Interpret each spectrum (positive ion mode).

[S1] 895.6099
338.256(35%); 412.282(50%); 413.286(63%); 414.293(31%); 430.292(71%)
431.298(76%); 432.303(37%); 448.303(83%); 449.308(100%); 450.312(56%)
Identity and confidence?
Best ion formula, uncertain: C52H83N2O10+. Confidence 0.51. Elutes at 1028 s.

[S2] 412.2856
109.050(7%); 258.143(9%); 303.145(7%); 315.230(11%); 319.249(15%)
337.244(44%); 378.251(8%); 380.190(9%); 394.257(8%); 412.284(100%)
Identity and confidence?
The ion is C26H38NO3+. Another ion of the same compound would help confirm this. Elutes at 1031 s.

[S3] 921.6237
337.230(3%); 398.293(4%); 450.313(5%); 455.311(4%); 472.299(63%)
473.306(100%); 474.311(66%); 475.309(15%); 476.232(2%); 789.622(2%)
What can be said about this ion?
Best ion formula, uncertain: C52H86N2NaO10+. Confidence 0.89. Elutes at 1037 s.
Possible structures for C26H43NO5 [2M+Na]+ (probability): Glycoursodeoxycholic acid, CC(CCC(=O)NCC(=O)O)C1CCC2C3C(O)CC4CC(O)CCC4(C)C3CCC12C: 0.25 | glycodeoxycholic acid, CC(CCC(=O)NCC(=O)O)C1CCC2C3CCC4CC(O)CCC4(C)C3CC(O)C12C: 0.06 | other: 0.69

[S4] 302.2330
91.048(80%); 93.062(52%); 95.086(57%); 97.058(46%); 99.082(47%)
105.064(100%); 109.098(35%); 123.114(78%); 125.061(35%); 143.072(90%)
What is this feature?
Assigned ions: 123.114 C9H15+, 99.082 C6H11O+, 95.086 C7H11+. Best ion formula, uncertain: C16H32NO4+. Much of the strong signal is not assigned to this ion. Elutes at 1038 s.

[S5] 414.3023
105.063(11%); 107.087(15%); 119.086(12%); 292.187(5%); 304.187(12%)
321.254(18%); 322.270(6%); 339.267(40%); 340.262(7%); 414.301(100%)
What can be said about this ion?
Precursor loses C2H5NO2 to 339.267. Best ion formula, uncertain: C26H40NO3+. Confidence 0.60. Elutes at 1039 s.
Possible structures for C26H41NO4 [M+H-H2O]+ (probability): CC(CCC(=O)NCC(=O)O)C1CCC2C3CC=C4CC(O)CCC4(C)C3CCC12C: 0.30 | other: 0.70

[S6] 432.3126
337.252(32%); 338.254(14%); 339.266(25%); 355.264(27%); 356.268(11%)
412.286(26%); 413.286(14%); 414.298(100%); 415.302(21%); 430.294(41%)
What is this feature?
Precursor loses H2O to 414.298. Fragments: 414.298 C26H40NO3+, 355.264 C24H35O2+, 339.266 C24H35O+, 337.252 C24H33O+. Likely glycodeoxycholic acid, CC(CCC(=O)NCC(=O)O)C1CCC2C3CCC4CC(O)CCC4(C)C3CC(O)C12C or a close isomer (C26H43NO5, [M+H-H2O]+). Class: Steroids and steroid derivatives. Confidence 0.86. Elutes at 1040 s.
Possible structures (probability): glycodeoxycholic acid, CC(CCC(=O)NCC(=O)O)C1CCC2C3CCC4CC(O)CCC4(C)C3CC(O)C12C as [M+H-H2O]+: 0.44 | CC(CCC(=O)NCC(=O)O)C1CCC2C3CC=C4CC(O)CCC4(C)C3CCC12C as [M+H]+: 0.15 | Glycoursodeoxycholic acid, CC(CCC(=O)NCC(=O)O)C1CCC2C3C(O)CC4CC(O)CCC4(C)C3CCC12C as [M+H-H2O]+: 0.04 | other: 0.37

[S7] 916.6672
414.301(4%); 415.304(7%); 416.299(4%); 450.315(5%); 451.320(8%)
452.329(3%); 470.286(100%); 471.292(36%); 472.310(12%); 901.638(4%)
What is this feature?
[2M+NH4]+ of C26H43NO5; a weak lead is Glycoursodeoxycholic acid, CC(CCC(=O)NCC(=O)O)C1CCC2C3C(O)CC4CC(O)CCC4(C)C3CCC12C or something close to it. Another ion of the same compound would help confirm this. Confidence 0.60. Elutes at 1040 s.

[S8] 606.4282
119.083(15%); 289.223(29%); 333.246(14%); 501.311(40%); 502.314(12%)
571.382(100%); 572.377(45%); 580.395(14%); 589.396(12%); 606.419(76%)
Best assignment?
Precursor loses NH3 to 589.396, H2O + NH3 to 571.382. Elutes at 1049 s.

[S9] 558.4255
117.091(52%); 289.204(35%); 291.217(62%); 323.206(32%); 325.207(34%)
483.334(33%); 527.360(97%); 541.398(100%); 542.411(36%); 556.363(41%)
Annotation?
Precursor loses NH3 to 541.398. Elutes at 1049 s.

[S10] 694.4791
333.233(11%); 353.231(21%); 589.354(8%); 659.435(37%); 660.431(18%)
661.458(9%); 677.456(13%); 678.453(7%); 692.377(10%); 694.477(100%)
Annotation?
Precursor loses H2O + NH3 to 659.435. Candidate ion formulas, none certain: C39H69NO7P+, score 0.21. Elutes at 1053 s.

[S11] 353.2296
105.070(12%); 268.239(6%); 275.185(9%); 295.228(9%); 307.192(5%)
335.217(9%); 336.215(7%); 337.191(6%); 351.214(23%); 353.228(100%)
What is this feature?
Precursor loses H2O to 335.217. Candidate ion formulas, none certain: C20H33O5+, score 0.60; C15H33N2O7+, score 0.13. Elutes at 1055 s.

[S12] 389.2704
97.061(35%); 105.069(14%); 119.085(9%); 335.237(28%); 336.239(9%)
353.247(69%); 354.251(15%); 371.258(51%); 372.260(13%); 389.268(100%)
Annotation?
Precursor loses H2O to 371.258, 2 H2O to 353.247, 3 H2O to 335.237. Likely formula C24H36O4 ([M+H]+, ion C24H37O4+). Class: Steroids and steroid derivatives. Confidence 0.77. Elutes at 1060 s.

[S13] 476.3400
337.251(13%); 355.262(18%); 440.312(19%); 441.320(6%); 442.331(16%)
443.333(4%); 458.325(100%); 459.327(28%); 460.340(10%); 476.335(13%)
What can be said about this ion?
Precursor loses H2O to 458.325, 2 H2O to 440.312. Likely formula C28H45NO5 ([M+H]+, ion C28H46NO5+). Confidence 0.76. Elutes at 1061 s.
Possible structures for C28H45NO5 [M+H]+ (probability): CC(CCC(=O)NCCCC(=O)O)C1CCC2C3CCC4CC(=O)CCC4(C)C3CC(O)C12C (in silico): 0.15 | other: 0.85

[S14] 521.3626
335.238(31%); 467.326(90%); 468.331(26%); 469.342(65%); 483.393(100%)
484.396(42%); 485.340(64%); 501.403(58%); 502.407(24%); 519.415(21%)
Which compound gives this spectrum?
Precursor loses 2 H2O to 485.340, 3 H2O to 467.326. Elutes at 1067 s.

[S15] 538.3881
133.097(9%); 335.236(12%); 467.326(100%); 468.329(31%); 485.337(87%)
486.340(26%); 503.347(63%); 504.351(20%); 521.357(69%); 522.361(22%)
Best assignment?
Precursor loses NH3 to 521.357, H2O + NH3 to 503.347. Candidate ion formulas, none certain: C29H52N3O6+, score 0.11. Elutes at 1070 s.

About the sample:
Organism or sample type: Streptomyces
Mass spectrometer: micrOTOF-Q II
Preparation in this study: Cultivation in A1 liquid medium, ethyl acetate extraction, LC-MS on micrOTOF-Q II.
Run details: strain: BRB-033; method: micrOTOF-Q II; material: bacterial culture extract; extract: ethyl acetate; medium: A1 liquid medium
Project: Marine Bacteria from Sao / Brazil
Tags: Marine, Bacteria
